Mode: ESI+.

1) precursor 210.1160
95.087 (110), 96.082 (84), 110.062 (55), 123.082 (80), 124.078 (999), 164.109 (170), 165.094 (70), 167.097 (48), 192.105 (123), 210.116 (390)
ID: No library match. No confident formula. Precursor loses H2O to 192.105, CH2O2 to 164.109. Observed at 4.4 min.

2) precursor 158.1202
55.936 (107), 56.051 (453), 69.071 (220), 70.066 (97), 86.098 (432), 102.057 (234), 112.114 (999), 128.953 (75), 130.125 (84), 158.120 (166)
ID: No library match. No confident formula. Precursor loses CH2O2 to 112.114, C4H8 to 102.057. Observed at 4.5 min.

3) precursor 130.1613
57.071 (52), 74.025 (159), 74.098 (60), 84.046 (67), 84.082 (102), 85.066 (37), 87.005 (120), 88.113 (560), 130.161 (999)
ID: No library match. No confident formula. Precursor loses C3H6 to 88.113, C4H8 to 74.098. Observed at 4.5 min.

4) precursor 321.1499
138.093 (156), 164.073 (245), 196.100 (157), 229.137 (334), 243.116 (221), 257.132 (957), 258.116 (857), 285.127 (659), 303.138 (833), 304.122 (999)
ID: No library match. No confident formula. Precursor loses NH3 to 304.122. Observed at 4.5 min.

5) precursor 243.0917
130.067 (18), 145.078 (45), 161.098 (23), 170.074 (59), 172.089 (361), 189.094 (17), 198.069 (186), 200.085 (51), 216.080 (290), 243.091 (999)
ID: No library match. No confident formula. Precursor loses HCN to 216.080, HNCO to 200.085, CH3NO to 198.069. Observed at 4.5 min.

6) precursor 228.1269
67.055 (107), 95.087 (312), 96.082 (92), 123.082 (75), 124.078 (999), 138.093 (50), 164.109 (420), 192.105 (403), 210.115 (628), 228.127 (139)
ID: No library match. No confident formula. Precursor loses H2O to 210.115, 2 H2O to 192.105. Observed at 4.5 min.

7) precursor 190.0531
116.051 (107), 144.047 (123), 162.057 (999, C6H12NO2S+ (CO lost)), 190.053 (580, C7H12NO3S+ (precursor))
ID: Ion C7H12NO3S+, likely [M+H]+ of C7H11NO3S; structure open. A better scan would help confirm this. Confidence 0.85. Observed at 4.5 min.
Ranked candidates for C7H11NO3S [M+H]+: CC(NC1CCSC1=O)C(=O)O, p=14% | none of these, p=86%

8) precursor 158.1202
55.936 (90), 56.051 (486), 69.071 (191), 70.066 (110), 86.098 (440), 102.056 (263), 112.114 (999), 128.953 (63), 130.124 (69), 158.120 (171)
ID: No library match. No confident formula. Precursor loses CH2O2 to 112.114, C4H8 to 102.056. Observed at 4.5 min.

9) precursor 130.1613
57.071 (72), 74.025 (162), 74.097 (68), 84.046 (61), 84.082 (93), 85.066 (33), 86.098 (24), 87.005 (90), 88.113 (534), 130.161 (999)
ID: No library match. No confident formula. Precursor loses C3H6 to 88.113, C4H8 to 74.097. Observed at 4.5 min.

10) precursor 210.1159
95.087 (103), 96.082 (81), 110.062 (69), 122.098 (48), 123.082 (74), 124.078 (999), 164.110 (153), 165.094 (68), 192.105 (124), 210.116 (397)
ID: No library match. No confident formula. Precursor loses H2O to 192.105, CH2O2 to 164.110. Observed at 4.6 min.

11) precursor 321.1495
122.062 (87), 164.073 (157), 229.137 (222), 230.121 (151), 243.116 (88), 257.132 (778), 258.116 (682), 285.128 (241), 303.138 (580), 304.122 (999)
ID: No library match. No confident formula. Precursor loses NH3 to 304.122, H2O to 303.138, 2 H2O to 285.128, CH2O2 + H2O to 257.132. Observed at 4.6 min.

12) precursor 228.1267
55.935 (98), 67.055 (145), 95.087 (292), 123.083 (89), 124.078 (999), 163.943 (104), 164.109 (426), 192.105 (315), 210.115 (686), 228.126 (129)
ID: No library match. No confident formula. Precursor loses H2O to 210.115, 2 H2O to 192.105, CH2O2 + H2O to 164.109. Observed at 4.6 min.

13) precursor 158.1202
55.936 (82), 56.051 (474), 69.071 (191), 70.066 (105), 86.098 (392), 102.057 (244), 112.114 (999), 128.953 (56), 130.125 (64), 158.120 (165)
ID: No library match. No confident formula. Precursor loses CH2O2 to 112.114, C4H8 to 102.057. Observed at 4.6 min.

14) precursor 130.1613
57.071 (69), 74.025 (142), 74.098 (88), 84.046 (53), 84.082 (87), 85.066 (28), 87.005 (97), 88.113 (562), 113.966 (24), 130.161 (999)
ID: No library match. No confident formula. Precursor loses C3H6 to 88.113, C4H8 to 74.098. Observed at 4.6 min.

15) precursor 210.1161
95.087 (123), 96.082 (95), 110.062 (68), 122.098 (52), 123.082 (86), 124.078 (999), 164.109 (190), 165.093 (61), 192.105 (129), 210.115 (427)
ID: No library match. No confident formula. Precursor loses H2O to 192.105, CH2O2 to 164.109. Observed at 4.6 min.

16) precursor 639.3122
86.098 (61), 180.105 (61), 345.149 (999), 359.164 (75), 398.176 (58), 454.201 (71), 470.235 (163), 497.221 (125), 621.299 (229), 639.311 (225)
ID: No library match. No confident formula. Observed at 4.6 min.

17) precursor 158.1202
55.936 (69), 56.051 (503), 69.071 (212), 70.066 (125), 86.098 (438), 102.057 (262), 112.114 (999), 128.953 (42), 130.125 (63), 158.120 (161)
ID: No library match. No confident formula. Precursor loses CH2O2 to 112.114, C4H8 to 102.057. Observed at 4.7 min.

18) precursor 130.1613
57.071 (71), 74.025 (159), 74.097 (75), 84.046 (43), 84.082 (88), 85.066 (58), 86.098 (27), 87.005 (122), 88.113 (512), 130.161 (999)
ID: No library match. No confident formula. Precursor loses C3H6 to 88.113, C4H8 to 74.097. Observed at 4.7 min.

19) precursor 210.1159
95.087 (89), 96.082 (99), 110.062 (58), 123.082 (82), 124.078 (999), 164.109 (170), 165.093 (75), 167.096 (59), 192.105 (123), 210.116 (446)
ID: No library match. No confident formula. Precursor loses H2O to 192.105, CH2O2 to 164.109. Observed at 4.7 min.

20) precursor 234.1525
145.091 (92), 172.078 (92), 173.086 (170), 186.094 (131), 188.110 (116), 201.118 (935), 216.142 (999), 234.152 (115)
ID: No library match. Tentative formulas, best first: C11H24NO2S+ (score 0.77, explains 77%). If right, neutral C11H23NO2S, [M+H]+. Under C11H24NO2S+: fragments: 216.142 C11H22NOS+, 188.110 C9H18NOS+, 186.094 C9H16NOS+, 172.078 C8H14NOS+. Precursor loses H2O to 216.142, C2H6O to 188.110. Observed at 4.7 min.

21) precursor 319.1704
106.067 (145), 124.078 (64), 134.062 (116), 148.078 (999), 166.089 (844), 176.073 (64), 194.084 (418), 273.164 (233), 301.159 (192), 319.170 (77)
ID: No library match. No confident formula. Precursor loses H2O to 301.159, CH2O2 to 273.164. Observed at 4.7 min.

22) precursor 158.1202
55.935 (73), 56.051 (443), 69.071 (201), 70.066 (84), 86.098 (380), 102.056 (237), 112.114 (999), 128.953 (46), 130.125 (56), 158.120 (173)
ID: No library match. No confident formula. Precursor loses CH2O2 to 112.114, C4H8 to 102.056. Observed at 4.7 min.

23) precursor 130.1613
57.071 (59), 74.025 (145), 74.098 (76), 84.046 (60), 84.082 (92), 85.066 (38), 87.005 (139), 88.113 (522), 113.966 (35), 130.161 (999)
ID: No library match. No confident formula. Precursor loses C3H6 to 88.113, C4H8 to 74.098. Observed at 4.7 min.

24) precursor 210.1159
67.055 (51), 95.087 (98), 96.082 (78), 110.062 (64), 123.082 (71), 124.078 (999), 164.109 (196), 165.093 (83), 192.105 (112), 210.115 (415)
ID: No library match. No confident formula. Precursor loses H2O to 192.105, CH2O2 to 164.109. Observed at 4.7 min.

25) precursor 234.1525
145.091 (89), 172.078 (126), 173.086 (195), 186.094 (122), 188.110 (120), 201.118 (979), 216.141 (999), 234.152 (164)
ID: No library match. Tentative formulas, best first: C11H24NO2S+ (score 0.75, explains 57%). If right, neutral C11H23NO2S, [M+H]+. Under C11H24NO2S+: fragments: 216.141 C11H22NOS+, 188.110 C9H18NOS+, 186.094 C9H16NOS+, 172.078 C8H14NOS+. Precursor loses H2O to 216.141, C2H6O to 188.110. Observed at 4.8 min.

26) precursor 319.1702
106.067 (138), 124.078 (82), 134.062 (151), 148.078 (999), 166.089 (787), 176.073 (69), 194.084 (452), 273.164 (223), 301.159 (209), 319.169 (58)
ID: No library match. No confident formula. Precursor loses H2O to 301.159, CH2O2 to 273.164. Observed at 4.8 min.

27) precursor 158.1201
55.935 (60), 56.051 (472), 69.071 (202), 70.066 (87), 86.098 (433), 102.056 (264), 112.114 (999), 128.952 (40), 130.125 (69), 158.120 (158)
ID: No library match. No confident formula. Precursor loses CH2O2 to 112.114, C4H8 to 102.056. Observed at 4.8 min.

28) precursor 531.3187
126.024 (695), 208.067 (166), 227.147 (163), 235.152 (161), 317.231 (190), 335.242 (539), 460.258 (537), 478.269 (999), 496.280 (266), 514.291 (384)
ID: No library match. No confident formula. Precursor loses NH3 to 514.291, H2O + NH3 to 496.280. Observed at 4.8 min.

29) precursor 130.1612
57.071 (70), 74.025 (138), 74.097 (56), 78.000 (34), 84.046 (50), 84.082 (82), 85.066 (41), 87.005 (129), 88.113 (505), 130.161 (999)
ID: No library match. No confident formula. Precursor loses C3H6 to 88.113, C4H8 to 74.097. Observed at 4.8 min.

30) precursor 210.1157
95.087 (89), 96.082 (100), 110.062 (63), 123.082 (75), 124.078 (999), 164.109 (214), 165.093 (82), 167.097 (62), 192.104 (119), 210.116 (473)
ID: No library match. No confident formula. Precursor loses H2O to 192.104, CH2O2 to 164.109. Observed at 4.8 min.

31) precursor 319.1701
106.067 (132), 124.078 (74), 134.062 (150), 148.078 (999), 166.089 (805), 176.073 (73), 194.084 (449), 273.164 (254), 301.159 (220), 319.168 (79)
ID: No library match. No confident formula. Precursor loses H2O to 301.159, CH2O2 to 273.164. Observed at 4.8 min.

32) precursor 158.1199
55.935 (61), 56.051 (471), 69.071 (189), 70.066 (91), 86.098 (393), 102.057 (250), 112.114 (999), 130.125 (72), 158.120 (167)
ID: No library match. No confident formula. Precursor loses CH2O2 to 112.114, C4H8 to 102.057. Observed at 4.8 min.

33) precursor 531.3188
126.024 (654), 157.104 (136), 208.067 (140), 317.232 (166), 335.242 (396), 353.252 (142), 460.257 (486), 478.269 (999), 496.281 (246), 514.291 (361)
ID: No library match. No confident formula. Precursor loses NH3 to 514.291, H2O + NH3 to 496.281. Observed at 4.9 min.

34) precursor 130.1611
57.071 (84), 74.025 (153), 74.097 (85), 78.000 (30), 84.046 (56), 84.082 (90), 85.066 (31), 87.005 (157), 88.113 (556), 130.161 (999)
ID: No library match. No confident formula. Precursor loses C3H6 to 88.113, C4H8 to 74.097. Observed at 4.9 min.

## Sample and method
Sample origin: Mus musculus
Instrument: Q Exactive
Study: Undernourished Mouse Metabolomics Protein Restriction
